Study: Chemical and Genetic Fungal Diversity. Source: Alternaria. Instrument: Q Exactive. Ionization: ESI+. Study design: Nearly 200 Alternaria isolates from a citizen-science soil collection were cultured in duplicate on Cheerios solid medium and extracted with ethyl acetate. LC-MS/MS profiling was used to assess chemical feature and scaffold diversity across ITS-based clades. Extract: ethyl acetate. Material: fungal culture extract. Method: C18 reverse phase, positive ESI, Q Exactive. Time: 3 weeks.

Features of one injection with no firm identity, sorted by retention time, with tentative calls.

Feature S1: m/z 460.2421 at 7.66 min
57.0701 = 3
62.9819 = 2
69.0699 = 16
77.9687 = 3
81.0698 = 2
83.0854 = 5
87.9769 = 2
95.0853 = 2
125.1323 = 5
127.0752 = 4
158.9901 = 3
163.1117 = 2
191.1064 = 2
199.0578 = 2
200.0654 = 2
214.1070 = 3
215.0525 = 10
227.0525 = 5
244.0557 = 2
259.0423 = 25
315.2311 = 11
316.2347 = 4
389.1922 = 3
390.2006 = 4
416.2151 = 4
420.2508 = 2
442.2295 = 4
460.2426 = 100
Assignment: Fragments with one fitting formula: 163.1117 C11H15O+, 127.0752 C7H11O2+, 125.1323 C9H17+, 95.0853 C7H11+, 83.0854 C6H11+, 81.0698 C6H9+, 69.0699 C5H9+, 57.0701 C4H9+.

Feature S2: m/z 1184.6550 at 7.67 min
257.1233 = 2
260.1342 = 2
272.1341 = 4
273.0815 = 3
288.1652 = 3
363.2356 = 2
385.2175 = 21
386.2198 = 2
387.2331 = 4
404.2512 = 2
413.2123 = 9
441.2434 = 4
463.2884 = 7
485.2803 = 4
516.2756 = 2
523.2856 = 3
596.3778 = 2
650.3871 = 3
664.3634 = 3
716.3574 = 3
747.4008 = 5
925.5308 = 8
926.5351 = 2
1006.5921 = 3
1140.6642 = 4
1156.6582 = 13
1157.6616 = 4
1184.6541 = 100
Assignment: Precursor loses CO to 1156.6582, CO2 to 1140.6642.

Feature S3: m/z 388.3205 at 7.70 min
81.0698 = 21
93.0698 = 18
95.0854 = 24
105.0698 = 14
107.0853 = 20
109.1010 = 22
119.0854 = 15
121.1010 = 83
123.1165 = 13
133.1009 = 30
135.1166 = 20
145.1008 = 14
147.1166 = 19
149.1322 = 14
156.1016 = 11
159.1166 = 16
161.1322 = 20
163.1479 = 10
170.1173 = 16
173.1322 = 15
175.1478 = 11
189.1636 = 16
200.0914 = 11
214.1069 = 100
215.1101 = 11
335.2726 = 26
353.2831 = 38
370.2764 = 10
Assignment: Precursor loses H2O + NH3 to 353.2831. Likely formula C25H38O2 ([M+NH4]+, ion C25H42NO2+).

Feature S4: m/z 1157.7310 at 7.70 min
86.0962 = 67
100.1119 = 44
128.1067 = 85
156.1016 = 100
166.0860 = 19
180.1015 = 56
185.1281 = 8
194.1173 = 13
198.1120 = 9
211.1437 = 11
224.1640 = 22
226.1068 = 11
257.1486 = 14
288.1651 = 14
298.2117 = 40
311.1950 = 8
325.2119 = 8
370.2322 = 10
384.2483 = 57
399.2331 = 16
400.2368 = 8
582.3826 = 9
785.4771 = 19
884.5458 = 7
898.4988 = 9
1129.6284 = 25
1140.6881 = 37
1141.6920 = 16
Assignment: Fragments with one fitting formula: 156.1016 C8H14NO2+, 128.1067 C7H14NO+, 100.1119 C6H14N+, 86.0962 C5H12N+. Commonly read as 86.0962 (leucine or isoleucine immonium), though other structures fit.

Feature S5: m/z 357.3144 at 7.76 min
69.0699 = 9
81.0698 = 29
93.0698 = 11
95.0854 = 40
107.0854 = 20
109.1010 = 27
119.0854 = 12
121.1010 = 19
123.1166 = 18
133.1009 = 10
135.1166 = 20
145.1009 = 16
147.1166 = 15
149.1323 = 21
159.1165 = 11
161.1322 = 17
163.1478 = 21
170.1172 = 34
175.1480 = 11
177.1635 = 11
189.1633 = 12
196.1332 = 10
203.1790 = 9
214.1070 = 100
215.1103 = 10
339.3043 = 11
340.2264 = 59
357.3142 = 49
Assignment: Precursor loses H2O to 339.3043. Likely formula C25H40O ([M+H]+, ion C25H41O+).

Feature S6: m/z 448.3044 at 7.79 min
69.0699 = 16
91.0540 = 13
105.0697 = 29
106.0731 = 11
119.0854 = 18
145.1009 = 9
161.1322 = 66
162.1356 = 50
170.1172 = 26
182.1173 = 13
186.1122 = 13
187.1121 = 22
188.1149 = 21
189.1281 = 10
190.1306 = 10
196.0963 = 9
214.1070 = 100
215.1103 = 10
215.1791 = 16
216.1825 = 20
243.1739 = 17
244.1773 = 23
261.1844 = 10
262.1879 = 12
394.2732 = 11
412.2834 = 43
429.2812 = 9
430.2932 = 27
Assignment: Precursor loses H2O to 430.2932, 2 H2O to 412.2834, 3 H2O to 394.2732. Ion formula probably C26H42NO5+. A better scan would help confirm this.

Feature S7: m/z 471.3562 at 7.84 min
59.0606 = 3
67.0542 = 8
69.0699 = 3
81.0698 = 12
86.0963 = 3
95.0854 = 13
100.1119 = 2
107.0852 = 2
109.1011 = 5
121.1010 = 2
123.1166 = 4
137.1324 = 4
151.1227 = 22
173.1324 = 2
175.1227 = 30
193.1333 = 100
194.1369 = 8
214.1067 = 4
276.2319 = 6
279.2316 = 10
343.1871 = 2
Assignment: Fragments with one fitting formula: 151.1227 C9H15N2+, 95.0854 C7H11+, 81.0698 C6H9+, 67.0542 C5H7+. Formula candidates: C29H47N2O3+, score 0.22.

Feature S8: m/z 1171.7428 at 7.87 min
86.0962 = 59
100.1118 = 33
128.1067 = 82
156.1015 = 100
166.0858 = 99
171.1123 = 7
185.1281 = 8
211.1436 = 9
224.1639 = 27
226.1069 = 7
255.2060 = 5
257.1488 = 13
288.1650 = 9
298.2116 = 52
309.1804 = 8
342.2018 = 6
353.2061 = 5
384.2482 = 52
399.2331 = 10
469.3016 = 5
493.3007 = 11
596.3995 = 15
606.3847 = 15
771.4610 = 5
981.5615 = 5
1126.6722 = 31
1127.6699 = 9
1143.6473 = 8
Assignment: Fragments with one fitting formula: 171.1123 C8H15N2O2+, 156.1015 C8H14NO2+, 128.1067 C7H14NO+, 100.1118 C6H14N+, 86.0962 C5H12N+. Commonly read as 86.0962 (leucine or isoleucine immonium), though other structures fit.

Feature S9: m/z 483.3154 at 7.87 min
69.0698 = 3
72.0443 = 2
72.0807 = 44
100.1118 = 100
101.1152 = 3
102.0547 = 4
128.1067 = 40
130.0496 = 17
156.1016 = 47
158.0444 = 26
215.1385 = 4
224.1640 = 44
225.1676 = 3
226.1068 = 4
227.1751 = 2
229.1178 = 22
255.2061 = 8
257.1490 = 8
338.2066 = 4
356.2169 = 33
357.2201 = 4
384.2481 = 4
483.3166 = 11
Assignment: Fragments with one fitting formula: 156.1016 C8H14NO2+, 130.0496 C5H8NO3+, 128.1067 C7H14NO+, 100.1118 C6H14N+, 72.0807 C4H10N+.

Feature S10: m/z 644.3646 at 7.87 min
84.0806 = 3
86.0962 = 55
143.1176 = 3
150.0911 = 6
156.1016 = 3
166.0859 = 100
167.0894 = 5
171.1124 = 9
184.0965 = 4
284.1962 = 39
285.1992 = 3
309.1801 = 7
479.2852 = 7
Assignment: Fragments with one fitting formula: 171.1124 C8H15N2O2+, 150.0911 C9H12NO+, 86.0962 C5H12N+. Commonly read as 86.0962 (leucine or isoleucine immonium), though other structures fit. Formula candidates: C33H50N5O8+, score 0.26.

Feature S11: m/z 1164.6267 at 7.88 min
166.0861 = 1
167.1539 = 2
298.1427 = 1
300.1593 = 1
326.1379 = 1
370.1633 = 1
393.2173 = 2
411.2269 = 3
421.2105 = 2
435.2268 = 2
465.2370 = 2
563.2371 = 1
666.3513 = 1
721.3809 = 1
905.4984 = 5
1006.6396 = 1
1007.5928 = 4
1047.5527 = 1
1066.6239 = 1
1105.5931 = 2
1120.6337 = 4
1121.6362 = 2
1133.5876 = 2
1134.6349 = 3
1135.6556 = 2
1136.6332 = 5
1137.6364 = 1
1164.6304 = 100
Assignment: Precursor loses CO to 1136.6332, CH5N to 1133.5876. Likely formula C57H91N9O14 ([M+K]+, ion C57H91KN9O14+). Another ion of the same compound would help confirm this.

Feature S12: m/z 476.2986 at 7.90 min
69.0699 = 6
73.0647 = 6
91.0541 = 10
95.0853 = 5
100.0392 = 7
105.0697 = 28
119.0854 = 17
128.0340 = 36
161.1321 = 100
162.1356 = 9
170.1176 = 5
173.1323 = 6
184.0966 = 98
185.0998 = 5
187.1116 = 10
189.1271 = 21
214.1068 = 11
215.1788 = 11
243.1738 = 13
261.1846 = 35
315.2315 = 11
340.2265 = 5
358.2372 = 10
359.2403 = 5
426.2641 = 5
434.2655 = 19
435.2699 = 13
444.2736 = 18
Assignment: Precursor loses CH4O to 444.2736. Likely formula C27H41NO6 ([M+H]+, ion C27H42NO6+).

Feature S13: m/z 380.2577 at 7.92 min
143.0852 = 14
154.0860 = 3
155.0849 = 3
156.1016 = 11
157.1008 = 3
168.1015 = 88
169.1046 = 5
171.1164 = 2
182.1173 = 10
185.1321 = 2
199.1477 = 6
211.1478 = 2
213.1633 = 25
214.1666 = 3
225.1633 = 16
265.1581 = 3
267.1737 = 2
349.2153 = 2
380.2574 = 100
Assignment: Fragments with one fitting formula: 156.1016 C8H14NO2+, 143.0852 C11H11+. Formula candidates: C25H34NO2+, score 0.88. Top candidate: [M+H]+ of C25H33NO2.

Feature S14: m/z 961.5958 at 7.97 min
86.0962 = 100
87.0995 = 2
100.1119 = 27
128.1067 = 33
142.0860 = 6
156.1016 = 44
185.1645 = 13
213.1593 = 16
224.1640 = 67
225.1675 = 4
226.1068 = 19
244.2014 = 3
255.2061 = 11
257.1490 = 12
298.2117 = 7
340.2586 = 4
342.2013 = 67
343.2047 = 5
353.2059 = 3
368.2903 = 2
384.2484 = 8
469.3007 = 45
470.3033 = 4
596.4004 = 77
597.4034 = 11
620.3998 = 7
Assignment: Fragments with one fitting formula: 156.1016 C8H14NO2+, 142.0860 C7H12NO2+, 128.1067 C7H14NO+, 100.1119 C6H14N+, 86.0962 C5H12N+. Commonly read as 86.0962 (leucine or isoleucine immonium), though other structures fit.

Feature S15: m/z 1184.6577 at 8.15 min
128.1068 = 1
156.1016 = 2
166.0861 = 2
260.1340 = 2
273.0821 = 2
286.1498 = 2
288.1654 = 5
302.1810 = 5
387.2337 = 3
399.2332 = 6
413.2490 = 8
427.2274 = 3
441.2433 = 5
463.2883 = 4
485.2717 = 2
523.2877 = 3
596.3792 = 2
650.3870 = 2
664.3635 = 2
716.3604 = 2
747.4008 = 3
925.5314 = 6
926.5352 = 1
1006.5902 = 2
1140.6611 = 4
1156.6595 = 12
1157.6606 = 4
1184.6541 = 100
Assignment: Fragments with one fitting formula: 166.0861 C9H12NO2+, 156.1016 C8H14NO2+, 128.1068 C7H14NO+.
